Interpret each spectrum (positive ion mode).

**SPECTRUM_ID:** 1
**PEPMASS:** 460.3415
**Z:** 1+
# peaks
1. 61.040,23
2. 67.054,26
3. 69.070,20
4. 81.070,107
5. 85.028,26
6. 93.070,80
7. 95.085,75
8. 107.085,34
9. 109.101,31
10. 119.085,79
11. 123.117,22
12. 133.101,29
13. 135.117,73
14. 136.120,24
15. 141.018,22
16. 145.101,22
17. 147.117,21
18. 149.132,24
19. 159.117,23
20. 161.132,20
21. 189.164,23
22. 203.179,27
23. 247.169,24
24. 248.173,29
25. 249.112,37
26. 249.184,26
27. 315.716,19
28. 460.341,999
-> Tentative composition C28H46NO4+. tR 277 s.
Assigned peaks: 460.341 precursor | 249.184 C16H25O2+ | 249.112 C14H17O4+ | 247.169 C16H23O2+ | 203.179 C15H23+ | 189.164 C14H21+ | 161.132 C12H17+ | 159.117 C12H15+ | 149.132 C11H17+ | 147.117 C11H15+ | 145.101 C11H13+ | 141.018 C6H5O4+ | 135.117 C10H15+ | 133.101 C10H13+ | 123.117 C9H15+ | 119.085 C9H11+ | 109.101 C8H13+ | 107.085 C8H11+ | 95.085 C7H11+ | 93.070 C7H9+ | 85.028 C4H5O2+ | 81.070 C6H9+ | 69.070 C5H9+ | 67.054 C5H7+

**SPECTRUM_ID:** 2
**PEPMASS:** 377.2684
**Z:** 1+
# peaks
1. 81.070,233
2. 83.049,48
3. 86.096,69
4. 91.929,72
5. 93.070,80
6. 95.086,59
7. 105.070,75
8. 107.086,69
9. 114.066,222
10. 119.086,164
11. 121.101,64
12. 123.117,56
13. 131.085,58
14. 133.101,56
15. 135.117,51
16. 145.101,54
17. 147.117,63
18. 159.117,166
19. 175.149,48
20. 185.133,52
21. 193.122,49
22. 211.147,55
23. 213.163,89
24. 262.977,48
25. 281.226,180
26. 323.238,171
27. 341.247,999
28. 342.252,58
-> [M+H-H2O]+ of C23H38O5; best candidate, uncertain: Norcholic acid, CC(CC(=O)O)C1CCC2C3C(O)CC4CC(O)CCC4(C)C3CC(O)C12C. Class: Steroids and steroid derivatives. tR 275 s.
Assigned peaks: 341.247 C23H33O2+ loss of 2 H2O | 281.226 C21H29+ loss of C2H8O4 | 213.163 C16H21+ | 193.122 C12H17O2+ | 185.133 C14H17+ | 175.149 C13H19+ | 159.117 C12H15+ | 147.117 C11H15+ | 145.101 C11H13+ | 135.117 C10H15+ | 133.101 C10H13+ | 131.085 C10H11+ | 123.117 C9H15+ | 121.101 C9H13+ | 119.086 C9H11+ | 107.086 C8H11+ | 105.070 C8H9+ | 95.086 C7H11+ | 93.070 C7H9+ | 83.049 C5H7O+ | 81.070 C6H9+
Candidates, with the chance of each: Norcholic acid, CC(CC(=O)O)C1CCC2C3C(O)CC4CC(O)CCC4(C)C3CC(O)C12C as [M+H-H2O]+, p=56% | Noravicholic acid, CC(CC(=O)O)C1C(O)CC2C3C(O)CC4CC(O)CCC4(C)C3CCC21C as [M+H-H2O]+, p=6% | CC(CC(=O)O)C1CCC2C3C=CC4CC(O)CCC4(C)C3CC(O)C12C as [M+H]+, p=5% | Norhyocholic acid, CC(CC(=O)O)C1CCC2C3C(O)C(O)C4CC(O)CCC4(C)C3CCC12C as [M+H-H2O]+, p=3% | other, p=30%

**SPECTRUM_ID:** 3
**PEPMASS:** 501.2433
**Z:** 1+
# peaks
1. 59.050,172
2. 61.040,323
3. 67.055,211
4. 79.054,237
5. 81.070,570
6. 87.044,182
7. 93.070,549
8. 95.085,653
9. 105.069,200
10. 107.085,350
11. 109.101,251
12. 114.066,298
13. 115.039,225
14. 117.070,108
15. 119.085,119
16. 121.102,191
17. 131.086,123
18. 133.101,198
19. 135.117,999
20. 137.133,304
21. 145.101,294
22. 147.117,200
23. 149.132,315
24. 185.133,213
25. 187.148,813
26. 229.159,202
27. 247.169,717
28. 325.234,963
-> Ranked ion formulas (unconfirmed): C23H37N2O10+ (92% of fragment height). Assuming C23H37N2O10+: assigned ions: 247.169 C16H23O2+, 229.159 C16H21O+, 187.148 C14H19+, 149.132 C11H17+, 147.117 C11H15+, 145.101 C11H13+, 137.133 C10H17+, 135.117 C10H15+, 133.101 C10H13+, 131.086 C10H11+, 121.102 C9H13+, 119.085 C9H11+, 117.070 C9H9+, 115.039 C5H7O3+, 109.101 C8H13+, 107.085 C8H11+, 105.069 C8H9+, 95.085 C7H11+, 93.070 C7H9+, 87.044 C4H7O2+, 81.070 C6H9+, 79.054 C6H7+, 67.055 C5H7+, 59.050 C3H7O+. tR 279 s.

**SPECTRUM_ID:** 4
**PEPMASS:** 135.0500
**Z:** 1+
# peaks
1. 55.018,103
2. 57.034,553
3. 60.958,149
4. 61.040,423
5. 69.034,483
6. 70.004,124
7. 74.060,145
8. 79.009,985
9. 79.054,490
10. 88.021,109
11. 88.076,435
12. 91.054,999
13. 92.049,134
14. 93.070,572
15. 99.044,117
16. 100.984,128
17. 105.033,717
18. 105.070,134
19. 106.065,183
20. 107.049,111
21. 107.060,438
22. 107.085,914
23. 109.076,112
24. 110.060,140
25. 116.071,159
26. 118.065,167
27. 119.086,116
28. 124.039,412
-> Unknown. tR 292 s.

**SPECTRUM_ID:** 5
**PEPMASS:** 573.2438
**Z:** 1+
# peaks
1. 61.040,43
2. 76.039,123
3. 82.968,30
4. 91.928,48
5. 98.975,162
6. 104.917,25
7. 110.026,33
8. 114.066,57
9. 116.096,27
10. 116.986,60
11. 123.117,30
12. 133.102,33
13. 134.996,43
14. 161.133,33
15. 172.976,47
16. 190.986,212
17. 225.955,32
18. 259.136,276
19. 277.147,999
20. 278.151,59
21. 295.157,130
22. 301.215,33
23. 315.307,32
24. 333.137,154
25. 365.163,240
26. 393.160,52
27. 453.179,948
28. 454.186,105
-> Low-mass fragments fit 114.066 C4H8N3O+, 76.039 C2H6NO2+. tR 285 s.

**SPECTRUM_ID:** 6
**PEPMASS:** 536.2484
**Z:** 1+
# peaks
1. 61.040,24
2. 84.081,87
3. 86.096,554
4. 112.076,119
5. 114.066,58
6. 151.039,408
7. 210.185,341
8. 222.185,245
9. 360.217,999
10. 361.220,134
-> Ion C27H38NO10+, likely [M+H]+ of C27H37NO10; structure open. tR 288 s.
Assigned peaks: 360.217 C21H30NO4+ | 222.185 C14H24NO+ | 210.185 C13H24NO+ | 151.039 C8H7O3+ | 112.076 C6H10NO+ | 86.096 C5H12N+ | 84.081 C5H10N+

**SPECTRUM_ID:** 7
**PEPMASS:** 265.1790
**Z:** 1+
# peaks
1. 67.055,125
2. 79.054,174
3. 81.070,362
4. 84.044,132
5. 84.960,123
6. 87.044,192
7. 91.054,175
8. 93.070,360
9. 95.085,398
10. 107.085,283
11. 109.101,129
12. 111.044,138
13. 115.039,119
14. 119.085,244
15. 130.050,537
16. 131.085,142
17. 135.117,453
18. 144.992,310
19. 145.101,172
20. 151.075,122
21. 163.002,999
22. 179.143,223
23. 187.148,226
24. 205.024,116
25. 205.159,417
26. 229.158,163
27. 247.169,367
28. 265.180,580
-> Ion formula C16H25O3+; adduct and structure open. tR 278 s.
Assigned peaks: 265.180 precursor | 247.169 C16H23O2+ loss of H2O | 229.158 C16H21O+ loss of 2 H2O | 205.159 C14H21O+ loss of C2H4O2 | 187.148 C14H19+ loss of C2H6O3 | 179.143 C12H19O+ loss of C4H6O2 | 151.075 C9H11O2+ | 145.101 C11H13+ | 135.117 C10H15+ | 131.085 C10H11+ | 119.085 C9H11+ | 115.039 C5H7O3+ | 111.044 C6H7O2+ | 109.101 C8H13+ | 107.085 C8H11+ | 95.085 C7H11+ | 93.070 C7H9+ | 91.054 C7H7+ | 87.044 C4H7O2+ | 81.070 C6H9+ | 79.054 C6H7+ | 67.055 C5H7+

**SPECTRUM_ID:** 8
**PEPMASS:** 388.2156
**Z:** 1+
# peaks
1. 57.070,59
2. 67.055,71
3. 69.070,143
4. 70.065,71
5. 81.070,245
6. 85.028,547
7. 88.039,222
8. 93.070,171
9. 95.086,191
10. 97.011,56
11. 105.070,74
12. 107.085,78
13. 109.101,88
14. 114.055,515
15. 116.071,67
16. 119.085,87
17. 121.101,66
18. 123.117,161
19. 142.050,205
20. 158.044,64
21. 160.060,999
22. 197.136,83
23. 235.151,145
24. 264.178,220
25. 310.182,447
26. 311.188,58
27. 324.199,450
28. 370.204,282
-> Mass differences fit CH2O2 + H2O to 324.199. Ranked ion formulas (unconfirmed): C19H34NO5S+ (100% of fragment height). The first would be C19H33NO5S as [M+H]+. Assuming C19H34NO5S+: main product ions: 370.204 C19H32NO4S+, 324.199 C18H30NO2S+, 310.182 C17H28NO2S+, 264.178 C16H26NS+, 235.151 C15H23S+, 197.136 C12H21S+, 160.060 C6H10NO4+, 158.044 C6H8NO4+, 142.050 C6H8NO3+, 123.117 C9H15+, 121.101 C9H13+, 119.085 C9H11+, 116.071 C5H10NO2+, 114.055 C5H8NO2+, 109.101 C8H13+, 107.085 C8H11+, 105.070 C8H9+, 97.011 C5H5S+, 95.086 C7H11+, 93.070 C7H9+, 88.039 C3H6NO2+, 85.028 C4H5O2+, 81.070 C6H9+, 70.065 C4H8N+, 69.070 C5H9+, 67.055 C5H7+, 57.070 C4H9+. tR 284 s.

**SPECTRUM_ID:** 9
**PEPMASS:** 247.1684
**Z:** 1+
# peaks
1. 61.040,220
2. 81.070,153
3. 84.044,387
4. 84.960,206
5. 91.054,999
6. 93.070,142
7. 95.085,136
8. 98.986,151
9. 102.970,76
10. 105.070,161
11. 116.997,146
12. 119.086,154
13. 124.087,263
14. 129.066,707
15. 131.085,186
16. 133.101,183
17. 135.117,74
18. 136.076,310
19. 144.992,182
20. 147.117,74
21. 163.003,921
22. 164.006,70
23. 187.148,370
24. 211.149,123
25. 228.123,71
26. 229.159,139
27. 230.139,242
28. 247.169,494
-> Ion formula C16H23O2+; adduct and structure open. A better scan would help confirm this. tR 278 s.

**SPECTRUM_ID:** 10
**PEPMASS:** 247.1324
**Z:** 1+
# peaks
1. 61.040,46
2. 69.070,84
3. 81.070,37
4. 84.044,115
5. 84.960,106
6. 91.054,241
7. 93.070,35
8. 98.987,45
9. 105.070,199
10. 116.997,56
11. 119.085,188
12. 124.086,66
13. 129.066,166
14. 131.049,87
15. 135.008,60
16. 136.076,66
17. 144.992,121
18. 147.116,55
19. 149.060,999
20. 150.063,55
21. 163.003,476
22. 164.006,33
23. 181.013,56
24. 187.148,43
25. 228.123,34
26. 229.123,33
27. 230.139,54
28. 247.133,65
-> Ion C15H19O3+, likely [M+H]+ of C15H18O3; structure open. tR 293 s.
Assigned peaks: 247.133 precursor | 149.060 C9H9O2+ loss of C6H10O | 147.116 C11H15+ | 131.049 C9H7O+ | 119.085 C9H11+ | 105.070 C8H9+ | 91.054 C7H7+ | 69.070 C5H9+
Candidates for C15H18O3 [M+H]+, with the chance of each: 4-[(2R)-6-methyl-4-oxohept-5-en-2-yl]benzoic acid, CC(C)=CC(=O)CC(C)c1ccc(C(=O)O)cc1, p=24% | other, p=76%

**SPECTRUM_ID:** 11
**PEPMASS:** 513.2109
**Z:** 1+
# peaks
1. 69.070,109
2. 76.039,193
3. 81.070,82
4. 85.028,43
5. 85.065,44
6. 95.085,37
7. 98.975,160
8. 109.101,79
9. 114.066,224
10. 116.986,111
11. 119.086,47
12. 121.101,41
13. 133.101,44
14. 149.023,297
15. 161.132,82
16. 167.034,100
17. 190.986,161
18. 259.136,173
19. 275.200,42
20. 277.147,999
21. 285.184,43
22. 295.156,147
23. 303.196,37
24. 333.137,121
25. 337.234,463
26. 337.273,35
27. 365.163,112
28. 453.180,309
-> Low-mass fragments fit 161.132 C12H17+, 114.066 C4H8N3O+, 109.101 C8H13+, 81.070 C6H9+, 76.039 C2H6NO2+, 69.070 C5H9+. tR 285 s.

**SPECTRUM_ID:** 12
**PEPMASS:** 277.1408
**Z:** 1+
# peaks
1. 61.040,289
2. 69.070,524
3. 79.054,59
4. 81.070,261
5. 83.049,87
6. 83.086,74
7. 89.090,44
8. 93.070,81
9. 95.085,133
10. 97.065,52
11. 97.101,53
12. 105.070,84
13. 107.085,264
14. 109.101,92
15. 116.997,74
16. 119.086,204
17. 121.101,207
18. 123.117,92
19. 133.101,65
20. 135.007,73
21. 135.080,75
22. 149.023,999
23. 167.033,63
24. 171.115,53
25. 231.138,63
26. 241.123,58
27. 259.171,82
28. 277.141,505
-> Ion C14H22NaO4+, likely [M+Na]+ of C14H22O4; structure open. This ion alone may not settle the call. tR 283 s.
Assigned peaks: 277.141 precursor | 135.080 C9H11O+ | 133.101 C10H13+ | 123.117 C9H15+ | 121.101 C9H13+ | 119.086 C9H11+ | 109.101 C8H13+ | 107.085 C8H11+ | 105.070 C8H9+ | 97.101 C7H13+ | 97.065 C6H9O+ | 95.085 C7H11+ | 93.070 C7H9+ | 83.086 C6H11+ | 83.049 C5H7O+ | 81.070 C6H9+ | 79.054 C6H7+ | 69.070 C5H9+

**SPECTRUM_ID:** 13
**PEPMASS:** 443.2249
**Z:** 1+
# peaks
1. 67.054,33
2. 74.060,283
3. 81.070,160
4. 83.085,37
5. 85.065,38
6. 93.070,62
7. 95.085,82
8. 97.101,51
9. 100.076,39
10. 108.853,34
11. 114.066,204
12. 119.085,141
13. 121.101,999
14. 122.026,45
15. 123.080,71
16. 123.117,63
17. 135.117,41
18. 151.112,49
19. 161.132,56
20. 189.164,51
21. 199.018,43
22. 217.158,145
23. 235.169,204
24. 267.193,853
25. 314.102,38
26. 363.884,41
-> Ion C20H36NaO9+, likely [M+Na]+ of C20H36O9; structure open. Class: Fatty Acyls. This ion alone may not settle the call. tR 286 s.
Assigned peaks: 267.193 C14H28NaO3+ | 235.169 C15H23O2+ | 217.158 C15H21O+ | 189.164 C14H21+ | 161.132 C12H17+ | 151.112 C10H15O+ | 135.117 C10H15+ | 123.117 C9H15+ | 123.080 C8H11O+ | 121.101 C9H13+ | 119.085 C9H11+ | 97.101 C7H13+ | 95.085 C7H11+ | 93.070 C7H9+ | 81.070 C6H9+

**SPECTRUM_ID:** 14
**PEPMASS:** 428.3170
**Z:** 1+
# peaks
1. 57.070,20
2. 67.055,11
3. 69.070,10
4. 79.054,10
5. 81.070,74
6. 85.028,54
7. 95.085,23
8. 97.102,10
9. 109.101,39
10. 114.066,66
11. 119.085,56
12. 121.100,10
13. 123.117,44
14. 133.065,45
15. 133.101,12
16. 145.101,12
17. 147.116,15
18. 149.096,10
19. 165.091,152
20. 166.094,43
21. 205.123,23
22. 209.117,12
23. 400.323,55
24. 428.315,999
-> Mass differences fit CO to 400.323. Low-mass fragments fit 149.096 C10H13O+, 147.116 C11H15+, 145.101 C11H13+, 133.101 C10H13+, 123.117 C9H15+, 121.100 C9H13+, 119.085 C9H11+, 114.066 C4H8N3O+, 109.101 C8H13+, 97.102 C7H13+, 95.085 C7H11+, 85.028 C4H5O2+, 81.070 C6H9+, 79.054 C6H7+, 69.070 C5H9+, 67.055 C5H7+, 57.070 C4H9+. tR 283 s.

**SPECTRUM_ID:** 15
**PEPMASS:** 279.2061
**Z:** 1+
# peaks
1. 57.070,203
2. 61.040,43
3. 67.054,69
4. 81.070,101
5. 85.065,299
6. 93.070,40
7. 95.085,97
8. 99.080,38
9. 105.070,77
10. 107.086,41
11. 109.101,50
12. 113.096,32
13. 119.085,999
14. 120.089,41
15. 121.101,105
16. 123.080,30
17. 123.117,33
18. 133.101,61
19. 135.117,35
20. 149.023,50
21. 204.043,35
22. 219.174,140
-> Low-mass fragments fit 133.101 C10H13+, 121.101 C9H13+, 119.085 C9H11+, 109.101 C8H13+, 105.070 C8H9+, 95.085 C7H11+, 85.065 C5H9O+, 81.070 C6H9+, 67.054 C5H7+, 57.070 C4H9+. tR 281 s.

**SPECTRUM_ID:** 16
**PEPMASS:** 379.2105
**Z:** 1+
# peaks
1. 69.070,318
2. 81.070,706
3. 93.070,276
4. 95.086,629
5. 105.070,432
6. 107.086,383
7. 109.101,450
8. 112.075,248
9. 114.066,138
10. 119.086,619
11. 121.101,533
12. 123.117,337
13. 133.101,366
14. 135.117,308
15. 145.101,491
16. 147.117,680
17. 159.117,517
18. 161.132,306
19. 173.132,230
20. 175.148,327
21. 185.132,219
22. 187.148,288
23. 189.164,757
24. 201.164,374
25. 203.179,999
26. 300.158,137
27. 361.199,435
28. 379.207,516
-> Mass differences fit H2O to 361.199, C6H8O6 to 203.179. Low-mass fragments fit 173.132 C13H17+, 161.132 C12H17+, 159.117 C12H15+, 147.117 C11H15+, 145.101 C11H13+, 135.117 C10H15+, 133.101 C10H13+, 123.117 C9H15+, 121.101 C9H13+, 119.086 C9H11+, 114.066 C4H8N3O+, 112.075 C6H10NO+, 109.101 C8H13+, 107.086 C8H11+, 105.070 C8H9+, 95.086 C7H11+, 93.070 C7H9+, 81.070 C6H9+, 69.070 C5H9+. tR 294 s.

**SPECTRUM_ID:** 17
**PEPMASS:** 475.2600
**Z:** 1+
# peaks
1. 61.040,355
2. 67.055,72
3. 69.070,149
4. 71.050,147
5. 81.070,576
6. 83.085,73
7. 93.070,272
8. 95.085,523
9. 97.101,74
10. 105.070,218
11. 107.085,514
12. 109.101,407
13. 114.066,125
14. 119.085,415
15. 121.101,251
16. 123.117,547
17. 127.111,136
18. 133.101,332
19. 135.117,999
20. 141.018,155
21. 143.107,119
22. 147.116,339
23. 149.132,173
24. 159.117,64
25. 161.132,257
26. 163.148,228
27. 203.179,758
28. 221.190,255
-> Low-mass fragments fit 163.148 C12H19+, 161.132 C12H17+, 159.117 C12H15+, 149.132 C11H17+, 147.116 C11H15+, 143.107 C8H15O2+, 141.018 C6H5O4+, 135.117 C10H15+, 133.101 C10H13+, 127.111 C8H15O+, 123.117 C9H15+, 121.101 C9H13+, 119.085 C9H11+, 114.066 C4H8N3O+, 109.101 C8H13+, 107.085 C8H11+, 105.070 C8H9+, 97.101 C7H13+, 95.085 C7H11+, 93.070 C7H9+, 83.085 C6H11+, 81.070 C6H9+, 71.050 C4H7O+, 69.070 C5H9+, 67.055 C5H7+. tR 280 s.

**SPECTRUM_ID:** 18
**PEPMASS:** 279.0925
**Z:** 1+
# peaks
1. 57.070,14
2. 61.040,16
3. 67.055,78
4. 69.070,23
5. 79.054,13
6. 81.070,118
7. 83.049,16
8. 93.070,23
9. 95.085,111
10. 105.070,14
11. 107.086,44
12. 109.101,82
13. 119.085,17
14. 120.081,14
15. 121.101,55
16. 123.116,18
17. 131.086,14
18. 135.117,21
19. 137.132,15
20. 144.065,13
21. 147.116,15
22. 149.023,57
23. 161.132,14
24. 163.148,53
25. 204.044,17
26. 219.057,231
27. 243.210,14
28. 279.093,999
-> Ion formula C18H16OP+; adduct and structure open. tR 288 s.

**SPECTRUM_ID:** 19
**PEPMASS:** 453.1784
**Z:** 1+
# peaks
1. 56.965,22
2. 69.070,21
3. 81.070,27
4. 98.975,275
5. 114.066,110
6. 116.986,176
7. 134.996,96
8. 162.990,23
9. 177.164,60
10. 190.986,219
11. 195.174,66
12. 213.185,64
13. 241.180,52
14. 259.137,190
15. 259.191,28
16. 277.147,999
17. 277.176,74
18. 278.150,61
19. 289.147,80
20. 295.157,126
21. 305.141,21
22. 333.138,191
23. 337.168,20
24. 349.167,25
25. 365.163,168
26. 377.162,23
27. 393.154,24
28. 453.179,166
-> Mass differences fit C6H8O6 to 277.147. Low-mass fragments fit 114.066 C4H8N3O+. tR 285 s.

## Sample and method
Sample origin: Homo sapiens
MS platform: Q Exactive
Preparation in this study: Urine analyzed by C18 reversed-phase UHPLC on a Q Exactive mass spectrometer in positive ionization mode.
Run details: clinical group: type 1 diabetes; method: C18 RP-UHPLC positive mode, Q Exactive; material: urine
Title: SEED Grants - - Urine
